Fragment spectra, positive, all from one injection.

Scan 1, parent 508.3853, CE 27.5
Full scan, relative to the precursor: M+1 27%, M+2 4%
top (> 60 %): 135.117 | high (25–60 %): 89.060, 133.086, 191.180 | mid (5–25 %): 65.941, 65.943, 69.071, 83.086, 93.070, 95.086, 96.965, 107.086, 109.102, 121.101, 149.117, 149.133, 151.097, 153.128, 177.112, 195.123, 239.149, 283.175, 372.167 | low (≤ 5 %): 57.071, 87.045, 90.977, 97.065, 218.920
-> C26H54NO8+; most likely C26H50O8 as [M+NH4]+. No structure assigned. (p = 0.77). It comes off at 15.5 min.
Peak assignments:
- 57.071: C4H9+
- 69.071: C5H9+
- 83.086: C6H11+
- 87.045: C4H7O2+
- 89.060: C4H9O2+
- 93.070: C7H9+
- 95.086: C7H11+
- 107.086: C8H11+
- 109.102: C8H13+
- 133.086: C6H13O3+
- 151.097: C6H15O4+
- 153.128: C10H17O+
- 177.112: C8H17O4+
- 191.180: C14H23+
- 195.123: C8H19O5+
- 239.149: C10H23O6+

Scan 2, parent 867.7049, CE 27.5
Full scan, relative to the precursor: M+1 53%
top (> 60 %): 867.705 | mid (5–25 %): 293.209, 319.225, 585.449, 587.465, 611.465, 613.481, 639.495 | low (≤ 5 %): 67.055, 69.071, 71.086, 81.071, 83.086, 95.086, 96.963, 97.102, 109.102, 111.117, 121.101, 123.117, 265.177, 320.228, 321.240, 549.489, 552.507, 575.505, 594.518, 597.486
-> Tentative composition C53H96NaO7+. It comes off at 15.5 min.
Peak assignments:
- 67.055: C5H7+
- 69.071: C5H9+
- 71.086: C5H11+
- 81.071: C6H9+
- 83.086: C6H11+
- 95.086: C7H11+
- 97.102: C7H13+
- 109.102: C8H13+
- 111.117: C8H15+
- 293.209: C16H30NaO3+
- 319.225: C18H32NaO3+
- 597.486: C37H66NaO4+
- 613.481: C37H66NaO5+
- 867.705: C53H96NaO7+ precursor

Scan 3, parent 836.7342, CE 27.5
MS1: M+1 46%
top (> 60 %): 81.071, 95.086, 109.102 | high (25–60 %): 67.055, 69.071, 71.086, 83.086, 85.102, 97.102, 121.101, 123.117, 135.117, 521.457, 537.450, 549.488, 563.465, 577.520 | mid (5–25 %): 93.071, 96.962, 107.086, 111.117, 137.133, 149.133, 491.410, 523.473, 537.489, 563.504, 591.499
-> Tentative composition C51H98NO7+. It comes off at 15.5 min.
Peak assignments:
- 67.055: C5H7+
- 69.071: C5H9+
- 71.086: C5H11+
- 81.071: C6H9+
- 83.086: C6H11+
- 85.102: C6H13+
- 93.071: C7H9+
- 95.086: C7H11+
- 97.102: C7H13+
- 107.086: C8H11+
- 109.102: C8H13+
- 111.117: C8H15+
- 137.133: C10H17+
- 521.457: C33H61O4+
- 523.473: C33H63O4+
- 537.489: C34H65O4+
- 563.504: C36H67O4+
- 577.520: C37H69O4+

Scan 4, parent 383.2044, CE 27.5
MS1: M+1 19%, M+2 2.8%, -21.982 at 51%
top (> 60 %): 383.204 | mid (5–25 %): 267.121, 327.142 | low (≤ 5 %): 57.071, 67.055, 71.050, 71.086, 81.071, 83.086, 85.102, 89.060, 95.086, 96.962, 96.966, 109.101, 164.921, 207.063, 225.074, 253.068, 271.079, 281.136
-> The ion is C18H32NaO7+. It comes off at 15.5 min.

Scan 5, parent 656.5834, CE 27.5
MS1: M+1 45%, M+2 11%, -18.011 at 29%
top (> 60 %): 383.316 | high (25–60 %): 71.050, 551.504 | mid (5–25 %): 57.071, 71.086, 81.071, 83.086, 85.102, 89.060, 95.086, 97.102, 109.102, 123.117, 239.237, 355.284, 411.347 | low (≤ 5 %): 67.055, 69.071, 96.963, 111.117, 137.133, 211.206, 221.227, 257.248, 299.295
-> The ion is C39H78NO6+. Class: Glycerolipids. (p = 1.00). It comes off at 15.5 min.
Peak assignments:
- 57.071: C4H9+
- 67.055: C5H7+
- 69.071: C5H9+
- 71.050: C4H7O+
- 71.086: C5H11+
- 81.071: C6H9+
- 83.086: C6H11+
- 85.102: C6H13+
- 95.086: C7H11+
- 97.102: C7H13+
- 109.102: C8H13+
- 137.133: C10H17+
- 239.237: C16H31O+
- 411.347: C25H47O4+
- 551.504: C35H67O4+

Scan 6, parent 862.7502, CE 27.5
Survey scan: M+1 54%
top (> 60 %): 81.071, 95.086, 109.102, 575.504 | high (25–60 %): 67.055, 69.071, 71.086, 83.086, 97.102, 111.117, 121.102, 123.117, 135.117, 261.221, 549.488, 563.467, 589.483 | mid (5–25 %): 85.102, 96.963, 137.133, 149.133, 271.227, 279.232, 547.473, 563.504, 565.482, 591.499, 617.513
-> Tentative composition C53H100NO7+. It comes off at 15.5 min.
Peak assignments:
- 67.055: C5H7+
- 69.071: C5H9+
- 71.086: C5H11+
- 81.071: C6H9+
- 83.086: C6H11+
- 85.102: C6H13+
- 95.086: C7H11+
- 97.102: C7H13+
- 109.102: C8H13+
- 111.117: C8H15+
- 137.133: C10H17+
- 279.232: C18H31O2+
- 547.473: C35H63O4+
- 563.504: C36H67O4+
- 575.504: C37H67O4+

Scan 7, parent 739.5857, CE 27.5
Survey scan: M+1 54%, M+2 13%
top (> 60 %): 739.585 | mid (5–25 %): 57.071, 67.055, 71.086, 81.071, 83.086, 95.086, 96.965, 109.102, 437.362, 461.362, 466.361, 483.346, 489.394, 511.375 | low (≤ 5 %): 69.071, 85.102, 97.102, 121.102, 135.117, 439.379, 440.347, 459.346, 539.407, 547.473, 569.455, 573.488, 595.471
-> Tentative composition C45H80NaO6+. It comes off at 15.5 min.
Peak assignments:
- 57.071: C4H9+
- 67.055: C5H7+
- 69.071: C5H9+
- 71.086: C5H11+
- 81.071: C6H9+
- 83.086: C6H11+
- 85.102: C6H13+
- 95.086: C7H11+
- 97.102: C7H13+
- 109.102: C8H13+
- 437.362: C25H50NaO4+
- 459.346: C27H48NaO4+
- 461.362: C27H50NaO4+
- 483.346: C29H48NaO4+
- 569.455: C35H62NaO4+
- 573.488: C35H66NaO4+
- 595.471: C37H64NaO4+
- 739.585: C45H80NaO6+ precursor

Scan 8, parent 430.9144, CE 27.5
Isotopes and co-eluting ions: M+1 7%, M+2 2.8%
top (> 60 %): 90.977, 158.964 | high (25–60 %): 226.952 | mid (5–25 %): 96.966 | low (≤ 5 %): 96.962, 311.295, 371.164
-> Likely salt cluster ion: C6H6O12Na7+. (p = 0.84). It comes off at 15.5 min.

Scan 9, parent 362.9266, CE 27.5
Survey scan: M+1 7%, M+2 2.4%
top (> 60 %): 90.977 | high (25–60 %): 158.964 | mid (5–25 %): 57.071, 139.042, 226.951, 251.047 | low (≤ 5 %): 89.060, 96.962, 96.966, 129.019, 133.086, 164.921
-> Likely salt cluster ion: C5H5O10Na6+. (p = 0.94). It comes off at 15.6 min.

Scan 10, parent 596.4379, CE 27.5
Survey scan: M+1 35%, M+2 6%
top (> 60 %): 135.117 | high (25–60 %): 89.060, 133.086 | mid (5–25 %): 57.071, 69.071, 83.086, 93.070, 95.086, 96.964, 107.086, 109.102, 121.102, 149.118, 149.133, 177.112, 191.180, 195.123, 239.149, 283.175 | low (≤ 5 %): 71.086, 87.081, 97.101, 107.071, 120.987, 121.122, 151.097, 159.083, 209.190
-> Tentative composition C30H62NO10+. (p = 0.52). It comes off at 15.6 min.
Peak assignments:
- 57.071: C4H9+
- 69.071: C5H9+
- 71.086: C5H11+
- 83.086: C6H11+
- 89.060: C4H9O2+
- 93.070: C7H9+
- 95.086: C7H11+
- 107.071: C4H11O3+
- 107.086: C8H11+
- 109.102: C8H13+
- 133.086: C6H13O3+
- 177.112: C8H17O4+
- 191.180: C14H23+
- 195.123: C8H19O5+
- 239.149: C10H23O6+

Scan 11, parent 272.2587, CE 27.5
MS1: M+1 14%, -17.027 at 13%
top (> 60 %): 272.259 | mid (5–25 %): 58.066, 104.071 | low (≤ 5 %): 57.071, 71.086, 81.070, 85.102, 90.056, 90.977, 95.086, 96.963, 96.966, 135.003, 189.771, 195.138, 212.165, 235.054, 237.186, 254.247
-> [M+H]+ of C16H33NO2; probably 2-(Dodecyldimethylammonio)acetate, CCCCCCCCCCCC[N+](C)(C)CC(=O)[O-] or a near isomer. (p = 0.72). It comes off at 15.6 min.
Peak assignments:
- 57.071: C4H9+
- 58.066: C3H8N+
- 71.086: C5H11+
- 85.102: C6H13+
- 90.056: C3H8NO2+
- 95.086: C7H11+
- 104.071: C4H10NO2+
- 272.259: C16H34NO2+ precursor
Chance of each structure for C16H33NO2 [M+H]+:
- 2-(Dodecyldimethylammonio)acetate, CCCCCCCCCCCC[N+](C)(C)CC(=O)[O-] 72%
- not listed 28%

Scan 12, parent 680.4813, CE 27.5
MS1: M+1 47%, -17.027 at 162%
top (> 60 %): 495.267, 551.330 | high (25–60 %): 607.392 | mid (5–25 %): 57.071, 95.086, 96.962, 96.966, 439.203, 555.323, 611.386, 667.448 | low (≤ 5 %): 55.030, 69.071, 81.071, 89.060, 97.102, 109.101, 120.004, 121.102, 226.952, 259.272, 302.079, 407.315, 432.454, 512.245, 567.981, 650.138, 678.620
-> [M+NH4]+ of C42H63O4P; a weak lead is Tris(2,4-di-tert-butylphenyl)phosphate, CC(C)(C)c1ccc(OP(=O)(Oc2ccc(C(C)(C)C)cc2C(C)(C)C)Oc2ccc(C(C)(C)C)cc2C(C)(C)C)c(C(C)(C)C)c1 or something close to it. Class: Organic phosphoric acids and derivatives. (p = 0.62). It comes off at 15.6 min.
Peak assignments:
- 57.071: C4H9+
- 95.086: C7H11+
- 97.102: C7H13+
- 109.101: C8H13+
- 495.267: C30H40O4P+
- 551.330: C34H48O4P+
- 607.392: C38H56O4P+ loss of C4H11N
Chance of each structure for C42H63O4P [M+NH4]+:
- Tris(2,4-di-tert-butylphenyl)phosphate, CC(C)(C)c1ccc(OP(=O)(Oc2ccc(C(C)(C)C)cc2C(C)(C)C)Oc2ccc(C(C)(C)C)cc2C(C)(C)C)c(C(C)(C)C)c1 31%
- not listed 69%

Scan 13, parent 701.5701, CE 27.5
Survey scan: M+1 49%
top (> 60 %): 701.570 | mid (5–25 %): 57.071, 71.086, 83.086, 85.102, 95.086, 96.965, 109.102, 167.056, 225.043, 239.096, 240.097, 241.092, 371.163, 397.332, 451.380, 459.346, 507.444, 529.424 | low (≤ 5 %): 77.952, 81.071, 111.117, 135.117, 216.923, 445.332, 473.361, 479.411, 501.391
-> C42H78NaO6+; most likely C42H78O6 as [M+Na]+. No structure assigned. (p = 0.75). It comes off at 15.6 min.
Peak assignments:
- 57.071: C4H9+
- 71.086: C5H11+
- 81.071: C6H9+
- 83.086: C6H11+
- 85.102: C6H13+
- 95.086: C7H11+
- 109.102: C8H13+
- 111.117: C8H15+
- 167.056: C5H11O6+
- 445.332: C26H46NaO4+
- 451.380: C28H51O4+
- 459.346: C27H48NaO4+
- 473.361: C28H50NaO4+
- 479.411: C30H55O4+
- 507.444: C32H59O4+
- 529.424: C32H58NaO4+
- 701.570: C42H78NaO6+ precursor

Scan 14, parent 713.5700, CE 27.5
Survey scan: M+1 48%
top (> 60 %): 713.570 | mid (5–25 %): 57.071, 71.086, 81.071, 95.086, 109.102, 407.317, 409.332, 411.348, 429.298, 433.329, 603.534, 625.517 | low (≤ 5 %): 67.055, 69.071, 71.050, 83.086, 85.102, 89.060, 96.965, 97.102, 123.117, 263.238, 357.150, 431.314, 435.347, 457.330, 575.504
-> Tentative composition C43H78NaO6+. It comes off at 15.6 min.
Peak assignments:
- 57.071: C4H9+
- 67.055: C5H7+
- 69.071: C5H9+
- 71.050: C4H7O+
- 71.086: C5H11+
- 81.071: C6H9+
- 83.086: C6H11+
- 85.102: C6H13+
- 95.086: C7H11+
- 97.102: C7H13+
- 109.102: C8H13+
- 263.238: C18H31O+
- 407.317: C25H43O4+
- 409.332: C25H45O4+
- 429.298: C25H42NaO4+
- 431.314: C25H44NaO4+
- 435.347: C25H48NaO4+
- 457.330: C27H46NaO4+
- 575.504: C35H68NaO4+
- 603.534: C37H72NaO4+
- 625.517: C39H70NaO4+ loss of C4H8O2
- 713.570: C43H78NaO6+ precursor

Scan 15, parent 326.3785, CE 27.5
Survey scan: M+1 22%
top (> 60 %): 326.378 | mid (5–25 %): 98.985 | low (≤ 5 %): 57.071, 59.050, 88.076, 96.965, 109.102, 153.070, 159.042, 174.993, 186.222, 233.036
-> Tentative composition C22H48N+. It comes off at 15.6 min.

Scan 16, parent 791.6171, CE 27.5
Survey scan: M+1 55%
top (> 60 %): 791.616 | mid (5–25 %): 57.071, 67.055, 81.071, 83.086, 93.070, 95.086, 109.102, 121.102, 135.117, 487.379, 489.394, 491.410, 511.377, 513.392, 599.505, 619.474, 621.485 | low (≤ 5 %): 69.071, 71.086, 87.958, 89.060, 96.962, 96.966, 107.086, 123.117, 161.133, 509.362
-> Tentative composition C49H84NaO6+. It comes off at 15.6 min.
Peak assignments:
- 57.071: C4H9+
- 67.055: C5H7+
- 69.071: C5H9+
- 71.086: C5H11+
- 81.071: C6H9+
- 83.086: C6H11+
- 93.070: C7H9+
- 95.086: C7H11+
- 107.086: C8H11+
- 109.102: C8H13+
- 161.133: C12H17+
- 489.394: C29H54NaO4+
- 509.362: C31H50NaO4+
- 511.377: C31H52NaO4+
- 513.392: C31H54NaO4+
- 619.474: C39H64NaO4+
- 791.616: C49H84NaO6+ precursor

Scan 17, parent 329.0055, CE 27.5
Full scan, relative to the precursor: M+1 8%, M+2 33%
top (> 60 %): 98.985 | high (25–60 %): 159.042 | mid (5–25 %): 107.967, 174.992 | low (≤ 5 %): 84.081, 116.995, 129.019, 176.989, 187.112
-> Tentative composition C9H19Cl3O4P+. Class: Organic phosphoric acids and derivatives. What was isolated is the M+2 isotope of that ion. (p = 0.86). It comes off at 15.6 min.

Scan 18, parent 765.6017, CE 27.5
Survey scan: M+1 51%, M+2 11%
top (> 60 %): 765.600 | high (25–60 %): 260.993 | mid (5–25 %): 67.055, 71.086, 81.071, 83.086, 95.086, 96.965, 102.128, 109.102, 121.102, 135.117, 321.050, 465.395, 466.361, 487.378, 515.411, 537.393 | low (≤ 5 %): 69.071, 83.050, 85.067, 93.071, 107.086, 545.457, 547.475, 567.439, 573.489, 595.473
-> Tentative composition C47H82NaO6+. Class: Glycerolipids. Another ion of the same compound would help confirm this. (p = 0.87). It comes off at 15.6 min.
Peak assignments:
- 67.055: C5H7+
- 69.071: C5H9+
- 71.086: C5H11+
- 81.071: C6H9+
- 83.050: C5H7O+
- 83.086: C6H11+
- 93.071: C7H9+
- 95.086: C7H11+
- 107.086: C8H11+
- 109.102: C8H13+
- 487.378: C29H52NaO4+
- 537.393: C33H54NaO4+
- 545.457: C33H62NaO4+
- 547.475: C35H63O4+
- 567.439: C35H60NaO4+
- 765.600: C47H82NaO6+ precursor

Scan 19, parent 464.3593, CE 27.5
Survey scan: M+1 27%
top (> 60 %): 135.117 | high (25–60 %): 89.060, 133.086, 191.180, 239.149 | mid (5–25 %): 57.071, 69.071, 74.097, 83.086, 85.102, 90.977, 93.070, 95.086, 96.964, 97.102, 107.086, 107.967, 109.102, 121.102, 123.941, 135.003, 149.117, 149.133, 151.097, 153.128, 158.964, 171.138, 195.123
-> Tentative composition C24H50NO7+. This spectrum alone may not be enough to confirm it. (p = 0.81). It comes off at 15.6 min.
Peak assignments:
- 57.071: C4H9+
- 69.071: C5H9+
- 83.086: C6H11+
- 85.102: C6H13+
- 93.070: C7H9+
- 95.086: C7H11+
- 97.102: C7H13+
- 107.086: C8H11+
- 109.102: C8H13+
- 151.097: C6H15O4+
- 153.128: C10H17O+
- 171.138: C10H19O2+
- 191.180: C14H23+
- 195.123: C8H19O5+
- 239.149: C10H23O6+
Chance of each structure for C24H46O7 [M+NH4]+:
- Tetraethylene glycol di(2-ethylhexanoate), CCCCC(CC)C(=O)OCCOCCOCCOCCOC(=O)C(CC)CCCC 48%
- 2-[2-[2-(2-octanoyloxyethoxy)ethoxy]ethoxy]ethyl octanoate, CCCCCCCC(=O)OCCOCCOCCOCCOC(=O)CCCCCCC 3%
- not listed 49%

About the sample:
Sample origin: Homo sapiens
MS platform: Thermo Q Exactive Orbitrap
Sample metadata: material: adipose tissue; extract: hexane phase (neutral lipids); clinical group: healthy; chromatography: Reversed phase; Thermo Accucore C18 (150 x 2.1mm,2.6um); sample source: Abdominal WAT; extraction phase: HEX
Project: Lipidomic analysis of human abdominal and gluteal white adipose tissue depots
